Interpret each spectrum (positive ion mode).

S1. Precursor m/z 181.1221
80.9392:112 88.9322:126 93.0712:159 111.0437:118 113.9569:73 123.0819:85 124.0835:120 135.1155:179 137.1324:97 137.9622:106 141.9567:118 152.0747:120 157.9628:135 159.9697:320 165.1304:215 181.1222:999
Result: The ion is C11H17O2+. This scan alone may not settle the call. Retention time: 309 s.

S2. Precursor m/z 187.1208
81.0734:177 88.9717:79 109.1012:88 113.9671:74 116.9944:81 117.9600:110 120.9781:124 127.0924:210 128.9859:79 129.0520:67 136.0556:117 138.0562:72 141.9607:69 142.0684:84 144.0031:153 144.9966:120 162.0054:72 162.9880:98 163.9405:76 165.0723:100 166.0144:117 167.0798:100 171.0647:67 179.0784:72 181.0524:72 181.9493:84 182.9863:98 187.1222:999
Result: Low-mass fragments fit 109.1012 C8H13+. No formula scored well. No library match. Retention time: 316 s.

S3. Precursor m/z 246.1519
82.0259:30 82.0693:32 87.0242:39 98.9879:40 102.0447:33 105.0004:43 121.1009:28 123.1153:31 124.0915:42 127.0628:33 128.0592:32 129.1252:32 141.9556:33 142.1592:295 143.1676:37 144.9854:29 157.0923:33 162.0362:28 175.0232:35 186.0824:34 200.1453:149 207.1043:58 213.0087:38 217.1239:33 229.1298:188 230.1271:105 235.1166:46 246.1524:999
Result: Best ion formula, uncertain: C12H24NO2S+. Retention time: 311 s.

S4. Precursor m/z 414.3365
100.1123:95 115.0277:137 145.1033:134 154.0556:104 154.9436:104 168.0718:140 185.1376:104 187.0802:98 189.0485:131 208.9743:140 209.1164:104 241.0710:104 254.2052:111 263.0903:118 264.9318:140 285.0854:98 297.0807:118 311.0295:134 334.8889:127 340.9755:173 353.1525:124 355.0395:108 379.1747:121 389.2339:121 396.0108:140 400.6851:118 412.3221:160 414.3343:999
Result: Best ion formula, uncertain: C27H44NO2+. Some main peaks are unassigned, so the spectrum may be mixed. Retention time: 298 s.

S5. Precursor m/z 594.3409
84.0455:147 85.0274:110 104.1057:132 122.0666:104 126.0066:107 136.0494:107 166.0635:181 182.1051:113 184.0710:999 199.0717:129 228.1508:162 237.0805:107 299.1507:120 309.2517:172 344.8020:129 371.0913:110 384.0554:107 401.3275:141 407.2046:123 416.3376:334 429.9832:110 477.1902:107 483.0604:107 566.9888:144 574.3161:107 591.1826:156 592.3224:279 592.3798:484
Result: Best ion formula, uncertain: C28H53NO10P+. This scan alone may not settle the call. Retention time: 319 s.

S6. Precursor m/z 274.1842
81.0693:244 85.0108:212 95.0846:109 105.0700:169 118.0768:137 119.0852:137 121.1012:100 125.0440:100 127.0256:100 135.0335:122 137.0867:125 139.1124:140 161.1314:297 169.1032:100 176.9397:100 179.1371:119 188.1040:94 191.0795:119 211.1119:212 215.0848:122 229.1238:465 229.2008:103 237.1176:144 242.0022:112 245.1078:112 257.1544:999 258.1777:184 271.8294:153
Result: Best ion formula, uncertain: C14H28NO2S+. This scan alone may not settle the call. Retention time: 317 s.

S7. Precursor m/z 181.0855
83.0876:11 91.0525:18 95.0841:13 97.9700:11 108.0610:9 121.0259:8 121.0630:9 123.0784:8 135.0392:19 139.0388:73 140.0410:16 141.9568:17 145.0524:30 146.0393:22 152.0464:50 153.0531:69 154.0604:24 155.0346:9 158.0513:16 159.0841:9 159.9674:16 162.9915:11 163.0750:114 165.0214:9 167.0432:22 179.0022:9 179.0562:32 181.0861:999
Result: The ion is C10H13O3+. This scan alone may not settle the call. Retention time: 312 s.

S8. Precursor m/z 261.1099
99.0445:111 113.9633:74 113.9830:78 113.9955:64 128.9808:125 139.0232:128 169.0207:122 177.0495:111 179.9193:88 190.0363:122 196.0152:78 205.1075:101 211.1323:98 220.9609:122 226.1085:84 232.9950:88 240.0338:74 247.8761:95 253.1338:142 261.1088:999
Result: Best ion formula, uncertain: C13H18NaO4+. This scan alone may not settle the call. Retention time: 307 s.

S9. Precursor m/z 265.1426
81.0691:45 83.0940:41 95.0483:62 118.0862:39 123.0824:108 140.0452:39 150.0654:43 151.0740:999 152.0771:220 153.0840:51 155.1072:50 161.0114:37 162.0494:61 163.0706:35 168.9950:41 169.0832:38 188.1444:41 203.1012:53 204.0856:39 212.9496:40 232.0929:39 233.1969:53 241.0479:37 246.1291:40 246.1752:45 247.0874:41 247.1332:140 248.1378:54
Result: C15H21O4+; most likely C15H20O4 as [M+H]+. No structure assigned. This scan alone may not settle the call. Retention time: 300 s.
Peak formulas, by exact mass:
  247.1332 C15H19O3+ (H2O lost)
  155.1072 C9H15O2+ (C6H6O2 lost)
  151.0740 C9H11O2+ (C6H10O2 lost)
  95.0483 C6H7O+ (C9H14O3 lost)
  81.0691 C6H9+ (C9H12O4 lost)
Ranked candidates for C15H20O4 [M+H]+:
  Gamma-CEHC, Cc1c(O)cc2c(c1C)OC(C)(CCC(=O)O)CC2: 0.40
  Cc1cc(O)c(C)c2c1OC(C)(CCC(=O)O)CC2: 0.22
  none of these: 0.38

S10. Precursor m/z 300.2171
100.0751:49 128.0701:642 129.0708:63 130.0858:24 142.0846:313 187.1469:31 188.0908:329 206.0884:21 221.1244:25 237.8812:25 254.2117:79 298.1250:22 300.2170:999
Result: C16H30NO4+; most likely C16H29NO4 as [M+H]+. No structure assigned. This scan alone may not settle the call. Retention time: 300 s.
Peak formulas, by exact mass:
  300.2170 C16H30NO4+ precursor
  254.2117 C15H28NO2+ (CH2O2 lost)
  188.0908 C8H14NO4+ (C8H16 lost)
  187.1469 C14H19+ (C2H11NO4 lost)
  128.0701 C6H10NO2+ (C10H20O2 lost)
  100.0751 C5H10NO+

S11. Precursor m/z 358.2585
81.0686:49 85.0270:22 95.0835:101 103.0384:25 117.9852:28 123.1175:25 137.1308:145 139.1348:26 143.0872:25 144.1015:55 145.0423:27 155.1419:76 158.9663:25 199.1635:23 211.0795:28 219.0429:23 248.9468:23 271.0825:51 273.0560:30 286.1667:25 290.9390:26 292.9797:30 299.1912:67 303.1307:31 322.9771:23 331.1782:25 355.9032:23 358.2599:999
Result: Best ion formula, uncertain: C19H36NO5+. Retention time: 311 s.

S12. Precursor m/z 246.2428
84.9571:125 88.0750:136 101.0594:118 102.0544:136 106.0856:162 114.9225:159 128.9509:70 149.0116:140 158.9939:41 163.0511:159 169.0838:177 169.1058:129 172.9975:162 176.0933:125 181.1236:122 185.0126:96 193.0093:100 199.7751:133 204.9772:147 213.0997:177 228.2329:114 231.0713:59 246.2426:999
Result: Best ion formula, uncertain: C14H32NO2+. Some main peaks are unassigned, so the spectrum may be mixed. Retention time: 303 s.

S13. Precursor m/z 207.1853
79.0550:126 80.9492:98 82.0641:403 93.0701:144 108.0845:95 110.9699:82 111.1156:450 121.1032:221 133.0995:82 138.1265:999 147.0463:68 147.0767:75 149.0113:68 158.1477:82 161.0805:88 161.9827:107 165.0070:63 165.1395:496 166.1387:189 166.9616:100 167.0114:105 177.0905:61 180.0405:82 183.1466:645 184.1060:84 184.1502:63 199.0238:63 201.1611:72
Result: The ion is C13H23N2+. This scan alone may not settle the call. Retention time: 317 s.
Peak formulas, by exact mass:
  138.1265 C9H16N+ (C4H7N lost)
  111.1156 C8H15+ (C5H8N2 lost)
  93.0701 C7H9+ (C6H14N2 lost)
  82.0641 C5H8N+ (C8H15N lost)
  79.0550 C6H7+ (C7H16N2 lost)

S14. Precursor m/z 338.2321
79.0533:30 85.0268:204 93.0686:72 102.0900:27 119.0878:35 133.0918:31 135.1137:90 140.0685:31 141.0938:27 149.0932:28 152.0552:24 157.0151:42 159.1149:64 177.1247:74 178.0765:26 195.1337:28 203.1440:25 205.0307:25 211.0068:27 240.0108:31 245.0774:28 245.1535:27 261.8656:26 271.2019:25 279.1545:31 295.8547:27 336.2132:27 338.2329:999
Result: Best ion formula, uncertain: C19H32NO4+. Retention time: 309 s.

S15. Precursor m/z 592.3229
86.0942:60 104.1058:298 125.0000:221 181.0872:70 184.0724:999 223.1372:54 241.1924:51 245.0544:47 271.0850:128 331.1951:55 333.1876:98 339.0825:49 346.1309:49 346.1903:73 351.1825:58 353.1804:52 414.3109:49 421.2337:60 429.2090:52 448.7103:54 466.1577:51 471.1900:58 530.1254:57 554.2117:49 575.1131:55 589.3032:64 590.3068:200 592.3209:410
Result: C28H51NO10P+; most likely C28H50NO10P as [M+H]+. No structure assigned. This scan alone may not settle the call. Retention time: 313 s.
Peak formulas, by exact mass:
  592.3209 C28H51NO10P+ precursor
  421.2337 C20H38O7P+ (C8H13NO3 lost)
  339.0825 C12H20O9P+
  184.0724 C5H15NO4P+
  125.0000 C2H6O4P+
  104.1058 C5H14NO+
Ranked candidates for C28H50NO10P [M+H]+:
  2-(prostaglandin E2)-glycero-3-phosphocholine, CCCCCC(O)C=CC1C(O)CC(=O)C1CC=CCCCC(=O)OC(CO)COP(=O)([O-])OCC[N+](C)(C)C: 0.22
  2-(prostaglandin H2)-glycero-3-phosphocholine, CCCCCC(O)C=CC1C2CC(OO2)C1CC=CCCCC(=O)OC(CO)COP(=O)([O-])OCC[N+](C)(C)C: 0.21
  none of these: 0.57

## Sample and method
Source: Homo sapiens
Mass spectrometer: maXis 4G
Preparation in this study: Plasma extracted with the blood plasma SOP; analysed by untargeted LC-MS/MS on a maXis 4G QTOF.
Clinical group: healthy
Material: blood plasma
Data set: Nobel twin study blood plasma
Tags: blood, serum, twins, NAFLD, Cirrhosis
